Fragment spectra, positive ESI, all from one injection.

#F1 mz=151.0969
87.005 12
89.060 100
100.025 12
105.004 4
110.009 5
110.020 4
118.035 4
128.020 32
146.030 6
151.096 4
[M+H]+ of C6H14O4, probably Triethylene glycol, OCCOCCOCCO. Class: Organooxygen compounds. Estimated probability 0.80. Retention 1862 s.
Peak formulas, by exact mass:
- 151.096 C6H15O4+ (precursor)
- 89.060 C4H9O2+ from *CCOCCO
Candidates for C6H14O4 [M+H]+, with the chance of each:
- Triethylene glycol, OCCOCCOCCO: 0.80
- other: 0.20

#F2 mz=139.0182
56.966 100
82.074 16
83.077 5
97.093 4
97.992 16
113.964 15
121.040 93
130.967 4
Probably not a sample metabolite as such: calcium adduct ion, CaC4H7N2O+. Estimated probability 0.92. Retention 1867 s.

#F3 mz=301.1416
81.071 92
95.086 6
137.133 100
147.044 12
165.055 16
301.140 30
[M+Na]+ of C16H22O4; a weak lead is Dibutyl phthalate, CCCCOC(=O)c1ccccc1C(=O)OCCCC or something close to it. Class: Benzene and substituted derivatives. Another ion of the same compound would help confirm this. Estimated probability 0.58. Retention 1870 s.
Peak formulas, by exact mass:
- 301.140 C16H22NaO4+ (precursor)
- 165.055 C9H9O3+
- 147.044 C9H7O2+
- 137.133 C10H17+
- 95.086 C7H11+
- 81.071 C6H9+

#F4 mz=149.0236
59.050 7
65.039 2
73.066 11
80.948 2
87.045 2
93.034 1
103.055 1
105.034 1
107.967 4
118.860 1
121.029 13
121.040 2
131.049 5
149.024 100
The ion is C8H5O3+. A better scan would help confirm this. Retention 1870 s.

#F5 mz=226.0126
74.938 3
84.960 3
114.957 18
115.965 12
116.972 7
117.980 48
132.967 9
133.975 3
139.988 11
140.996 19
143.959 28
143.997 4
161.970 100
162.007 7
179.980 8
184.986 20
Reads as inorganic or metal-containing ion. Estimated probability 0.80. Retention 1871 s.

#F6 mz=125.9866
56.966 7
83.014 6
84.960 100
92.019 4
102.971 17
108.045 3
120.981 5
Probably not a sample metabolite as such: calcium adduct ion, CaC3H4NO2+. Estimated probability 0.65. Retention 1876 s.

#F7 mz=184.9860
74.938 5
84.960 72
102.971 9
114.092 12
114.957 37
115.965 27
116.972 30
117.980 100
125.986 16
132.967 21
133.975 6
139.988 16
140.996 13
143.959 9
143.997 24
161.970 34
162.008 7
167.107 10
Reads as inorganic or metal-containing ion. Estimated probability 0.80. Retention 1878 s.

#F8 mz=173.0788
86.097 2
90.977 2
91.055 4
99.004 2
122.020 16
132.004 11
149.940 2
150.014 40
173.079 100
The ion is C6H14NaO4+. Another ion of the same compound would help confirm this. Retention 1880 s.

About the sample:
Organism: Piper betle
MS platform: Q Exactive
Study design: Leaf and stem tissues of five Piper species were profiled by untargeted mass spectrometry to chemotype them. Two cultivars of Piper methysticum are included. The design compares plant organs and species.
Material: stem
Dataset: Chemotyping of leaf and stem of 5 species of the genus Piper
Keywords: piper
